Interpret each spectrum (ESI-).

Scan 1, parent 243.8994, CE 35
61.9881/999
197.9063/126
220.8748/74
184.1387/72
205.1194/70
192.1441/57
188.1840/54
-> Reads as inorganic or metal-containing ion. A better scan would help confirm this. Confidence 0.78. tR 2.0 min.

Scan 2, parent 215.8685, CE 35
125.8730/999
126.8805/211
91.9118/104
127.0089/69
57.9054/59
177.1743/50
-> Reads as inorganic or metal-containing ion. Confidence 0.80. tR 2.0 min.

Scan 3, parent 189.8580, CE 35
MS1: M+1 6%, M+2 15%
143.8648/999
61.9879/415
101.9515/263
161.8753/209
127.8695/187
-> Reads as inorganic or metal-containing ion. A better scan would help confirm this. Confidence 0.78. tR 2.0 min.

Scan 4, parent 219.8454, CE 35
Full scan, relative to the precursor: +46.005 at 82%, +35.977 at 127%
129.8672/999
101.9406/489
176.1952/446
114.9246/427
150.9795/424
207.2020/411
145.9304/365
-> Reads as inorganic or metal-containing ion. Confidence 0.65. tR 2.0 min.

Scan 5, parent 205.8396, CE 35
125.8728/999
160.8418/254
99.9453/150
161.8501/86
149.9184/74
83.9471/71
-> Reads as inorganic or metal-containing ion. Confidence 0.80. tR 2.0 min.

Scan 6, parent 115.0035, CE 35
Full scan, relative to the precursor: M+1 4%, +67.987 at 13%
71.0134/999 (C3H3O2- loss of CO2)
97.9309/630
87.0052/268
-> Tentatively Fumaric acid, O=C(O)C=CC(=O)O (C4H4O4, [M-H]-). A better scan would help confirm this. Confidence 0.62. tR 2.0 min.
Ranked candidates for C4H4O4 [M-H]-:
  Fumaric acid, O=C(O)C=CC(=O)O: 0.62
  not listed: 0.38

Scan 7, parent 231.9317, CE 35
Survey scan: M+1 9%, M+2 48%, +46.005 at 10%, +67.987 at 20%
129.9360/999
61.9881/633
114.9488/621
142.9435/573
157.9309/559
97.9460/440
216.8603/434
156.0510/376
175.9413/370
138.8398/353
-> Reads as inorganic or metal-containing ion. Confidence 0.80. tR 2.0 min.

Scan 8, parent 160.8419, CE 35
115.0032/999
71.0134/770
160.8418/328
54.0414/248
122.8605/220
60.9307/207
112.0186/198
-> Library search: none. No confident formula. tR 2.0 min.

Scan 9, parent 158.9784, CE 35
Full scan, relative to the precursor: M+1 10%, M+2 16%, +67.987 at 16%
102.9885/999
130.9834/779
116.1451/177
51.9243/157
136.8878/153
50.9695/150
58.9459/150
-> Likely magnesium adduct ion: MgC3H3O6-. A better scan would help confirm this. Confidence 0.84. tR 2.0 min.

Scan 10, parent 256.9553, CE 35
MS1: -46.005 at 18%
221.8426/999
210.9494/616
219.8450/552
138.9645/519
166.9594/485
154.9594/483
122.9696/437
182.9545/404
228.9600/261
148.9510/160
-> Reads as inorganic or metal-containing ion. Confidence 0.80. tR 2.0 min.

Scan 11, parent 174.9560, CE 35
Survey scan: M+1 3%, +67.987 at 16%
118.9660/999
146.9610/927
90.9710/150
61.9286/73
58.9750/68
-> Likely calcium adduct ion: CaC3H3O6-. Confidence 0.89. tR 2.0 min.

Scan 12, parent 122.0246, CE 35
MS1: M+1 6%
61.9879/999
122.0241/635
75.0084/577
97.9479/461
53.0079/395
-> Ion formula probably C6H4NO2-. A better scan would help confirm this. Some main peaks are unassigned, so the spectrum may be mixed. tR 2.0 min.

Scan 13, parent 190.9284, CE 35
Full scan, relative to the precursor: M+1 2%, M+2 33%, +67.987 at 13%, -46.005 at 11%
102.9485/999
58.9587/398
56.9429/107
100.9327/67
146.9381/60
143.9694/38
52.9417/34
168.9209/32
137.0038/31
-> Reads as inorganic or metal-containing ion. Confidence 0.80. tR 2.0 min.

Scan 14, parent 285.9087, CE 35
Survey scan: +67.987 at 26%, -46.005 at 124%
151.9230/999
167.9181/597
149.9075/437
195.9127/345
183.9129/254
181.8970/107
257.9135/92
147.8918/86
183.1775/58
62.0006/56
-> Reads as inorganic or metal-containing ion. Confidence 0.80. tR 2.0 min.

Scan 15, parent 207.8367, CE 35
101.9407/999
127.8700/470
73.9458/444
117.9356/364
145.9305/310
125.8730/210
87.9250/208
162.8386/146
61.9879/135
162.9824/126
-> Reads as inorganic or metal-containing ion. Confidence 0.80. The spectrum may be mixed. tR 2.1 min.

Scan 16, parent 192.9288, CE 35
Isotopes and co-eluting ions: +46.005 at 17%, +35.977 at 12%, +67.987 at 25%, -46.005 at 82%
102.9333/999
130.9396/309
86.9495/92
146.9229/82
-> Reads as inorganic or metal-containing ion. Confidence 0.80. tR 2.1 min.

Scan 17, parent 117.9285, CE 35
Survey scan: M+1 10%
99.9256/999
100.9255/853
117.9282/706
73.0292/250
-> Reads as inorganic or metal-containing ion. Confidence 0.80. tR 2.1 min.

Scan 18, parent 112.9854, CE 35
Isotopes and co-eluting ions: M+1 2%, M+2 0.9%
68.9955/999 (CF3- loss of CO2)
112.9851/38 (precursor)
84.9903/33
99.0843/25
-> Tentatively Trifluoroacetic acid, O=C(O)C(F)(F)F (C2HF3O2, [M-H]-). Confidence 0.60. tR 2.1 min.
Ranked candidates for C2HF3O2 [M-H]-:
  Trifluoroacetic acid, O=C(O)C(F)(F)F: 0.60
  not listed: 0.40

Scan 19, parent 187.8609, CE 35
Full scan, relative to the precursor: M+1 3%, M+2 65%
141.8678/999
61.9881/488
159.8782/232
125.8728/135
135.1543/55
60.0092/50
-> Reads as inorganic or metal-containing ion. A better scan would help confirm this. Confidence 0.78. tR 2.1 min.

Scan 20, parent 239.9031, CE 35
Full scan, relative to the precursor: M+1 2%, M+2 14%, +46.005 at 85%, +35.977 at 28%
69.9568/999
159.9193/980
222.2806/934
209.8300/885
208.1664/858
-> Reads as inorganic or metal-containing ion. Confidence 0.65. tR 2.1 min.

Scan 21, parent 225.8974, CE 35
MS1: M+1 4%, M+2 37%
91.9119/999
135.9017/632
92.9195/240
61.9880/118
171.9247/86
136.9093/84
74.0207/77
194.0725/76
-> Reads as inorganic or metal-containing ion. Confidence 0.80. tR 2.1 min.

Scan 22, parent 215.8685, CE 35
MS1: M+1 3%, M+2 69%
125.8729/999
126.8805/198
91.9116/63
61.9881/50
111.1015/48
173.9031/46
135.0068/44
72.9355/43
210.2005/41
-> Reads as inorganic or metal-containing ion. Confidence 0.80. tR 2.1 min.

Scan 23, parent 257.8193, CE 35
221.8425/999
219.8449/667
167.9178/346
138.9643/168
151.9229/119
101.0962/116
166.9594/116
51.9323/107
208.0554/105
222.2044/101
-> Reads as inorganic or metal-containing ion. Confidence 0.80. tR 2.1 min.

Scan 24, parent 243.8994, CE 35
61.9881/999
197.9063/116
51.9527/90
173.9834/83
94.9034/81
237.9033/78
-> Reads as inorganic or metal-containing ion. A better scan would help confirm this. Confidence 0.78. tR 2.1 min.

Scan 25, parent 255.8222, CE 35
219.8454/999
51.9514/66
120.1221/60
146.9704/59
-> Reads as inorganic or metal-containing ion. Confidence 0.65. tR 2.1 min.

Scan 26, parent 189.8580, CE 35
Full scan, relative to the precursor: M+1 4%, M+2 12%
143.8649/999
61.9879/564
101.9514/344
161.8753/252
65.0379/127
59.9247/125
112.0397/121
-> Reads as inorganic or metal-containing ion. A better scan would help confirm this. Confidence 0.78. tR 2.1 min.

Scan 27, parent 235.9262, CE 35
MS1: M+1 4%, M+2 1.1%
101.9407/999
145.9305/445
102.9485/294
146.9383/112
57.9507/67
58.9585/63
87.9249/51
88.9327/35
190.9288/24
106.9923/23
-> Reads as inorganic or metal-containing ion. Confidence 0.80. tR 2.1 min.

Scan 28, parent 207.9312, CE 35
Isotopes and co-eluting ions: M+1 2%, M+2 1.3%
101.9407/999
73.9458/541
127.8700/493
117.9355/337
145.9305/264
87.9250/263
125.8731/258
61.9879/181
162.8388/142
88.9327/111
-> Reads as inorganic or metal-containing ion. Confidence 0.80. tR 2.1 min.

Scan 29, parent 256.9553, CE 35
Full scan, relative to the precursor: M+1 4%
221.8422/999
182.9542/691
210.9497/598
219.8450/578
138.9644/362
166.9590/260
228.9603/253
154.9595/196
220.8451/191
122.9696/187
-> Reads as inorganic or metal-containing ion. Confidence 0.80. tR 2.1 min.

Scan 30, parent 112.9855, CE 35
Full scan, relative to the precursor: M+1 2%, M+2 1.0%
68.9955/999 (CF3- loss of CO2)
65.0213/29
106.8449/24
54.9249/22
-> Tentatively Trifluoroacetic acid, O=C(O)C(F)(F)F (C2HF3O2, [M-H]-). Class: Carboxylic acids and derivatives. Confidence 0.60. tR 2.1 min.
Ranked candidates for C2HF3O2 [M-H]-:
  Trifluoroacetic acid, O=C(O)C(F)(F)F: 0.60
  not listed: 0.40

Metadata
Organism or sample type: Vibrio cholerae
Mass spectrometer: Thermo Fusion Orbitrap
Material: bacterial cells
Method: rp neg
Strain: N16961 background
Data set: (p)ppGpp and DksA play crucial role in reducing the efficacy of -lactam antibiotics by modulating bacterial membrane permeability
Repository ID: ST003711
